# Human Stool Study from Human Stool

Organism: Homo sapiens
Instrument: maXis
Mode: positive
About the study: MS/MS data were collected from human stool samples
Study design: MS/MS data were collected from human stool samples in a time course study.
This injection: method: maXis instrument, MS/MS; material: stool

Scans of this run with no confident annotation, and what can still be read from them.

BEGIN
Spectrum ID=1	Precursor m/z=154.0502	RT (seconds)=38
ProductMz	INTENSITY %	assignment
56.085	3
75.056	2
89.897	3
95.058	5
96.067	4
97.011	3
103.097	2
106.060	2
106.988	3
108.045	100	C6H6NO+ (CH2O2 lost)
109.048	15
109.077	3
110.008	2
110.034	5
111.028	2
116.850	2
120.954	3
122.059	2
122.088	2
125.026	3
135.033	2
135.090	3
136.039	60	C7H6NO2+ (H2O lost)
137.041	6
137.071	5
143.037	3
147.054	2
154.051	4	C7H8NO3+ precursor
END
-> Likely formula C7H7NO3 ([M+H]+, ion C7H8NO3+). This scan alone may not settle the call.

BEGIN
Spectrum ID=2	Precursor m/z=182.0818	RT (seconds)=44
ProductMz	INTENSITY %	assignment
91.054	54	C7H7+ benzyl/tropylium
95.049	38	C6H7O+ (C3H5NO2 lost)
96.049	9
107.048	34	C7H7O+ hydroxybenzyl
108.048	10
118.066	13	C8H8N+ (CH2O2 + H2O lost)
119.049	100	C8H7O+ (CH5NO2 lost)
120.053	14
120.083	14
121.089	20
122.061	9	C7H8NO+ (C2H4O2 lost)
123.044	51	C7H7O2+ (C2H5NO lost)
134.062	13
136.040	11	C7H6NO2+ (C2H6O lost)
136.075	98	C8H10NO+ tyrosine immonium
137.050	9
137.083	20
139.087	10
147.045	14	C9H7O2+ (H2O + NH3 lost)
148.040	18	C8H6NO2+ (CH6O lost)
148.079	12
148.958	8
151.068	12
163.059	10
164.072	11	C9H10NO2+ (H2O lost)
166.048	9
180.102	19
182.084	9
END
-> [M+H]+ of C9H11NO3, probably Tyrosine, NC(Cc1ccc(O)cc1)C(=O)O.
Candidates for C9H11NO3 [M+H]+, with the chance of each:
  Tyrosine, NC(Cc1ccc(O)cc1)C(=O)O, p=0.81
  not listed, p=0.19

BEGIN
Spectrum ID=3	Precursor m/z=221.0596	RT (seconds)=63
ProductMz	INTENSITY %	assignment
69.879	12
96.081	19
103.056	19	C8H7+ (C2H3ClN4 lost)
107.060	36	C6H7N2+ (C4H3ClN2 lost)
108.044	11
108.068	61
110.071	29	C5H8N3+ (C5H2ClN lost)
120.081	18	C8H10N+ (C2ClN3 lost)
123.087	23
124.074	26
129.016	12
131.071	13
134.068	12
144.081	15
148.088	12	C8H10N3+ (C2ClN lost)
148.808	13
158.071	13	C9H8N3+ (CH2ClN lost)
160.068	12
163.041	24
163.060	12
168.065	12
169.064	25
171.102	11
185.082	100	C10H9N4+ (HCl lost)
186.089	73
187.086	16
202.113	11
221.057	13	C10H10ClN4+ precursor
END
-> Likely formula C10H9ClN4 ([M+H]+, ion C10H10ClN4+). This scan alone may not settle the call.
Candidates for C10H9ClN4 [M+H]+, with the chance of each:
  4-N-(6-chloropyridazin-3-yl)benzene-1,4-diamine, Nc1ccc(Nc2ccc(Cl)nn2)cc1, p=0.26
  4-N-(5-chloropyrimidin-2-yl)benzene-1,4-diamine, Nc1ccc(Nc2ncc(Cl)cn2)cc1, p=0.04
  Nc1ccc(Nc2nccc(Cl)n2)cc1 (in silico), p=0.03
  not listed, p=0.67

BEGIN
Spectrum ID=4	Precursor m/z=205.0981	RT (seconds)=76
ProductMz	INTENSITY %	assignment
86.886	7
91.055	6	C7H7+ (C4H6N2O2 lost)
103.061	6
115.055	17	C9H7+ (C2H6N2O2 lost)
116.051	20	C8H6N+ (C3H7NO2 lost)
117.059	8
118.065	100	C8H8N+ (C3H5NO2 lost)
119.069	14
128.051	7	C9H6N+ (C2H7NO2 lost)
130.068	8
131.068	12
132.044	13	C8H6NO+ (C3H7NO lost)
132.080	22	C9H10N+ (C2H3NO2 lost)
134.060	8	C8H8NO+ (C3H5NO lost)
142.065	16	C10H8N+ (CH5NO2 lost)
143.074	21
144.045	65	C9H6NO+ (C2H7NO lost)
144.080	30	C10H10N+ (CH3NO2 lost)
146.061	51	C9H8NO+ (C2H5NO lost)
147.064	12
148.039	18	C8H6NO2+ (C3H7N lost)
159.092	21	C10H11N2+ (CH2O2 lost)
160.040	32	C9H6NO2+ (C2H7N lost)
162.056	52	C9H8NO2+ (C2H5N lost)
164.081	7
170.060	7	C11H8NO+ (H2O + NH3 lost)
178.048	16
188.071	17	C11H10NO2+ (NH3 lost)
END
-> [M+H]+ of C11H12N2O2; best candidate, uncertain: Tryptophan, NC(Cc1c[nH]c2ccccc12)C(=O)O.
Candidates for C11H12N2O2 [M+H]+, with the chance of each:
  Tryptophan, NC(Cc1c[nH]c2ccccc12)C(=O)O, p=0.64
  not listed, p=0.36

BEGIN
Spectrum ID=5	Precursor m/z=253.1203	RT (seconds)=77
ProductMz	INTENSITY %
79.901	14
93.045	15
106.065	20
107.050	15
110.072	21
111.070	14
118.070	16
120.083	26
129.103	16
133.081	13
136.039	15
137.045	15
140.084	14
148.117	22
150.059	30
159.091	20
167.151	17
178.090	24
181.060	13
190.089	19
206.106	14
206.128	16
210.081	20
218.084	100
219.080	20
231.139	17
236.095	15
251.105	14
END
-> Mass differences fit NH3 to 236.095, H2O + NH3 to 218.084, C2H5NO2 to 178.090. Candidate ion formulas, none certain: C9H21N2O4S+ (score 0.74, explains 87%). The first would be C9H20N2O4S as [M+H]+. Under C9H21N2O4S+: fragment formulas: 236.095 C9H18NO4S+, 219.080 C8H15N2O3S+, 218.084 C9H16NO3S+, 210.081 C7H16NO4S+, 190.089 C8H16NO2S+, 178.090 C7H16NO2S+, 150.059 C5H12NO2S+, 148.117 C7H18NS+, 136.039 C7H6NO2+, 133.081 C5H13N2S+, 129.103 C6H13N2O+, 118.070 C5H12NS+, 107.050 C7H7O+, 106.065 C7H8N+, 93.045 C5H5N2+. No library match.

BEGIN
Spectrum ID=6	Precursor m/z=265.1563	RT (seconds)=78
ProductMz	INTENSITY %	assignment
120.080	21	C8H10N+ (C6H11NO3 lost)
122.075	15
123.058	11
123.090	17	C7H11N2+ (C7H10O3 lost)
133.065	12	C9H9O+ (C5H12N2O2 lost)
136.075	15	C8H10NO+ (C6H11NO2 lost)
137.060	20	C8H9O2+ (C6H12N2O lost)
146.062	15	C9H8NO+ (C5H13NO2 lost)
148.075	12	C9H10NO+ (C5H11NO2 lost)
150.015	9
152.076	13
158.094	9
161.111	9
163.069	10
164.068	10
165.103	100	C9H13N2O+ (C5H8O2 lost)
166.087	30	C9H12NO2+ (C5H9NO lost)
171.080	9	C12H11O+ (C2H10N2O2 lost)
174.091	10	C11H12NO+ (C3H9NO2 lost)
189.091	10	C12H13O2+ (C2H8N2O lost)
194.087	17
218.091	13
218.110	9
227.086	11
235.122	11
246.079	12
247.112	9
265.155	58	C14H21N2O3+ precursor
END
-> Likely formula C14H20N2O3 ([M+H]+, ion C14H21N2O3+). This scan alone may not settle the call.
Candidates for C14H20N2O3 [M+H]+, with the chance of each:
  Phenylalanylvaline, CC(C)C(NC(=O)C(N)Cc1ccccc1)C(=O)O, p=0.25
  not listed, p=0.75

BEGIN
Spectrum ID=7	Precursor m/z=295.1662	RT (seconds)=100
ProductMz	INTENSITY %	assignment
110.070	32
119.051	31	C8H7O+ (C7H16N2O3 lost)
120.080	100	C8H10N+ (C7H13NO4 lost)
121.086	22
125.072	22	C6H9N2O+ (C9H14O3 lost)
136.077	65	C8H10NO+ (C7H13NO3 lost)
143.095	18
147.044	22	C9H7O2+ (C6H16N2O2 lost)
151.036	21
151.108	17	C5H15N2O3+ (C10H8O lost)
163.071	17	C5H11N2O4+ (C10H12 lost)
166.087	48	C9H12NO2+ (C6H11NO2 lost)
168.926	17
175.123	15	C11H15N2+ (C4H8O4 lost)
177.095	29
181.098	16	C9H13N2O2+ (C6H10O2 lost)
187.069	16
190.092	15
193.102	17
195.118	24
197.034	24
197.082	16	C10H13O4+ (C5H10N2 lost)
197.131	22	C10H17N2O2+ (C5H6O2 lost)
211.154	21
212.081	16
234.077	20
251.152	20
295.167	29	C15H23N2O4+ precursor
END
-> [M+H]+ of C15H22N2O4; a weak lead is H-Tyr-Leu-OH, CC(C)CC(NC(=O)C(N)Cc1ccc(O)cc1)C(=O)O or something close to it. Likely class: Carboxylic acids and derivatives. This scan alone may not settle the call.
Candidates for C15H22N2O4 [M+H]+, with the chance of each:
  H-Tyr-Leu-OH, CC(C)CC(NC(=O)C(N)Cc1ccc(O)cc1)C(=O)O, p=0.05
  H-Tyr-Ile-OH, CCC(C)C(NC(=O)C(N)Cc1ccc(O)cc1)C(=O)O, p=0.05
  not listed, p=0.90

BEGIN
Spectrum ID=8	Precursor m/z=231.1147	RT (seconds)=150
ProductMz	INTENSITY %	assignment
117.067	9	C4H9N2O2+ (C9H6 lost)
118.067	10
121.065	8	C8H9O+ (C5H6N2O lost)
130.066	53	C9H8N+ indolylmethyl (quinolinium)
137.083	8
141.069	8	C11H9+ (C2H6N2O2 lost)
143.074	76
144.080	20	C10H10N+ (C3H5NO2 lost)
150.060	10
152.075	12
154.066	14	C11H8N+ (C2H7NO2 lost)
154.164	11
155.074	10
156.083	24
157.089	18
158.098	100	C11H12N+ (C2H3NO2 lost)
159.073	8
159.100	24
167.076	9
168.082	29	C12H10N+ (CH5NO2 lost)
169.084	12
170.074	9
171.065	9
173.078	8
178.077	9
189.075	9
196.069	8
198.992	9
END
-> [M+H]+ of C13H14N2O2, probably Tetrahydroharman-3-carboxylic acid, CC1NC(C(=O)O)Cc2c1[nH]c1ccccc21.
Candidates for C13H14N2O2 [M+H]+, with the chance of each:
  Tetrahydroharman-3-carboxylic acid, CC1NC(C(=O)O)Cc2c1[nH]c1ccccc21, p=0.80
  not listed, p=0.20

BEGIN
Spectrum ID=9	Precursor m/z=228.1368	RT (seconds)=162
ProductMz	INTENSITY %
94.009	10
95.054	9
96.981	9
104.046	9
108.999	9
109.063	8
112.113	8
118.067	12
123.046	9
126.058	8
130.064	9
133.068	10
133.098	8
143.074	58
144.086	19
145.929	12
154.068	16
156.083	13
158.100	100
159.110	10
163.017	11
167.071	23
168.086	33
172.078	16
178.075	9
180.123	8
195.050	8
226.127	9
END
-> Tentative composition C15H18NO+. Some main peaks are unassigned, so the spectrum may be mixed.

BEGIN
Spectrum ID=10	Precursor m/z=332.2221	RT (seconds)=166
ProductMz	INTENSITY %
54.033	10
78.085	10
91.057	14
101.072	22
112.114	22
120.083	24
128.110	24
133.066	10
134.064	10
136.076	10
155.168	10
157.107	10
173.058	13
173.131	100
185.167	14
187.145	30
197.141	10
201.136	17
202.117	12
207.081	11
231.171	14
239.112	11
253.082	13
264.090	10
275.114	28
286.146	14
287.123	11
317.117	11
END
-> By mass alone: 112.114 C7H14N+, 101.072 C4H9N2O+, 54.033 C3H4N+. No formula scored well. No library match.

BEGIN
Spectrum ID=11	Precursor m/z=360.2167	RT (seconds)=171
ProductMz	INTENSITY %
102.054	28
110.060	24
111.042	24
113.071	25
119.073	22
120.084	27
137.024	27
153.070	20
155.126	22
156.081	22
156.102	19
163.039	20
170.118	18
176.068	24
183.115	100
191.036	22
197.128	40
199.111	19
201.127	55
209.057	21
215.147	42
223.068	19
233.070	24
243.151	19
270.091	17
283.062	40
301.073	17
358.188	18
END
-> By mass alone: 102.054 C4H8NO2+. No formula scored well. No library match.

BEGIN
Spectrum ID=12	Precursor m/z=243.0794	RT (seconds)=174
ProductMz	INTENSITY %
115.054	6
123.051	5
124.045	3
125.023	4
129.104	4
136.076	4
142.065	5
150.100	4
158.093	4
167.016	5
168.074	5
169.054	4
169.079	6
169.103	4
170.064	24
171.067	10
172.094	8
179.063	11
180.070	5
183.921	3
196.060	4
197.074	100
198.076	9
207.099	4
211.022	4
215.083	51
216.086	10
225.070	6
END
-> Likely calcium adduct ion: CaC10H16N2ONa+.

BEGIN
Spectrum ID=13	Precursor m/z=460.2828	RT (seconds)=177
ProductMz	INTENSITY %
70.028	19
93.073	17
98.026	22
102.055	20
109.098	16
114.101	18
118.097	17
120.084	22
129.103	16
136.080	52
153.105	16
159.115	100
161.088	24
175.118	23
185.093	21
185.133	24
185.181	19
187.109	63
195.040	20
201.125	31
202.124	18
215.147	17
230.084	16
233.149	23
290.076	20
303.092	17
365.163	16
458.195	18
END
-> By mass alone: 118.097 C4H12N3O+, 114.101 C5H12N3+, 102.055 C4H8NO2+, 70.028 C3H4NO+. No formula scored well. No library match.

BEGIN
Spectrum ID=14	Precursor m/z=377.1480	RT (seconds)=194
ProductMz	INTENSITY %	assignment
110.073	12
120.080	19	C8H10N+
126.054	15
129.103	18	C6H13N2O+
136.077	17	C8H10NO+
146.059	11	C9H8NO+
150.097	13
159.112	17	C7H15N2O2+
161.098	18	C11H13O+
168.101	12
169.133	11	C9H17N2O+
171.100	14
178.057	14
186.128	12	C13H16N+ (C4H5N3O6 lost)
201.127	21	C14H17O+ (C3H4N4O5 lost)
208.105	17
224.098	13
232.152	15
237.128	11
255.105	13
258.115	12	C15H16NO3+ (C2H5N3O3 lost)
263.162	12
276.135	12	C14H18N3O3+ (C3H3NO3 lost)
306.126	11
319.144	60	C15H19N4O4+ (C2H2O2 lost)
320.150	19
358.090	13
377.147	100	C17H21N4O6+ precursor
END
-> [M+H]+ of C17H20N4O6; probably Riboflavin, Cc1cc2nc3c(=O)[nH]c(=O)nc-3n(CC(O)C(O)C(O)CO)c2cc1C or a near isomer. This scan alone may not settle the call.
Candidates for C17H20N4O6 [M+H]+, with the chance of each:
  Riboflavin, Cc1cc2nc3c(=O)[nH]c(=O)nc-3n(CC(O)C(O)C(O)CO)c2cc1C, p=0.40
  Cc1ccc2c(nc3c(=O)[nH]c(=O)nc-3n2CC(O)C(O)C(O)CO)c1C, p=0.06
  not listed, p=0.54

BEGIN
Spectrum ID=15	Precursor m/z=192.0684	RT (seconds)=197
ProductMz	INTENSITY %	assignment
76.913	1
91.057	1
94.115	1
101.039	2
104.049	3
105.071	2
112.862	1
117.061	1
118.067	10	C5H12NS+ (C2H2O3 lost)
119.068	2
121.978	1
128.052	67	C6H10NS+ (CH2O2 + H2O lost)
129.053	14
129.934	1
132.047	21	C5H10NOS+ (C2H4O2 lost)
133.052	2
134.056	1
136.078	1
137.951	1
142.040	1
146.037	1
146.062	100	C6H12NOS+ (CH2O2 lost)
147.065	11
148.076	1
150.061	1
164.073	1
189.136	1
192.071	1	C7H14NO3S+ precursor
END
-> [M+H]+ of C7H13NO3S; best candidate, uncertain: N-acetyl-dl-methionine, CSCCC(NC(C)=O)C(=O)O. Likely class: Carboxylic acids and derivatives.
Candidates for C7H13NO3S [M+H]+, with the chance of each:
  N-acetyl-dl-methionine, CSCCC(NC(C)=O)C(=O)O, p=0.52
  CC(=O)CNC(CCS)C(=O)O, p=0.05
  not listed, p=0.43

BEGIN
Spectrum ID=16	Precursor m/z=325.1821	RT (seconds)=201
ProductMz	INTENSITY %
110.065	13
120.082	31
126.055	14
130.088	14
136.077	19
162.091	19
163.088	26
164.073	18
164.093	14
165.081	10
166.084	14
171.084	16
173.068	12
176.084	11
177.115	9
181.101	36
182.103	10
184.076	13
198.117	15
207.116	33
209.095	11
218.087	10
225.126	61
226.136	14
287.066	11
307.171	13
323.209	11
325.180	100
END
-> Mass differences fit H2O to 307.171. No formula scored well. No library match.

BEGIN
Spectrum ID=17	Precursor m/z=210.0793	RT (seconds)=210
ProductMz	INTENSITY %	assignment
88.926	12
93.035	11	C6H5O+ (CH11NO3S lost)
96.087	15
108.046	60	C6H6NO+ (CH10O3S lost)
113.044	12	C6H9S+ (CH7NO4 lost)
119.052	12	C5H11OS+ (C2H5NO3 lost)
119.136	12
133.032	11	C5H9O2S+ (C2H7NO2 lost)
136.041	88	C4H10NO2S+ (C3H6O2 lost)
137.043	11
138.034	11
139.051	13
143.095	11
144.088	11
145.066	12
149.045	13
149.079	15
152.072	11
155.057	15
166.084	13
167.096	13
170.085	11
179.002	22
181.079	17
182.085	15	C6H16NO3S+ (CO lost)
191.003	11
192.070	100	C7H14NO3S+ (H2O lost)
193.072	19
END
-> Tentative composition C7H16NO4S+.

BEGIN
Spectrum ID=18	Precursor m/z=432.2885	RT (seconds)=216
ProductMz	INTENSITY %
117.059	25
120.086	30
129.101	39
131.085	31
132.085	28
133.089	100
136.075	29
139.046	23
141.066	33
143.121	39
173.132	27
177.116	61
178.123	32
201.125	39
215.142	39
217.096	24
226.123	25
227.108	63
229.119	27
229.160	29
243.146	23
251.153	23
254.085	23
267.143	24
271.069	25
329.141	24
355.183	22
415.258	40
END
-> Candidate ion formulas, none certain: C21H42N3O4S+ (score 0.62, explains 80%). The first would be C21H41N3O4S as [M+H]+. Under C21H42N3O4S+: fragment formulas: 229.119 C10H17N2O4+, 217.096 C12H13N2O2+, 215.142 C15H19O+, 201.125 C9H17N2O3+, 178.123 C11H16NO+, 173.132 C13H17+, 141.066 C6H9N2O2+, 136.075 C8H10NO+, 132.085 C6H14NS+, 131.085 C10H11+, 120.086 C5H14NS+. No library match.

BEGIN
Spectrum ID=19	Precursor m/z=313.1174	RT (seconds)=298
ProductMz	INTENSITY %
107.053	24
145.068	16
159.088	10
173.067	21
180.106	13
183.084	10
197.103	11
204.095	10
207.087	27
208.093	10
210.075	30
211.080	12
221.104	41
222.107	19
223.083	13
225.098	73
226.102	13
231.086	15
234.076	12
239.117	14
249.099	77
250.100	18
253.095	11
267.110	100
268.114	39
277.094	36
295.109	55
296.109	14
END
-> Mass differences fit H2O to 295.109, 2 H2O to 277.094, CH2O2 to 267.110, C2H2O3 to 239.117. No formula scored well. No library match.
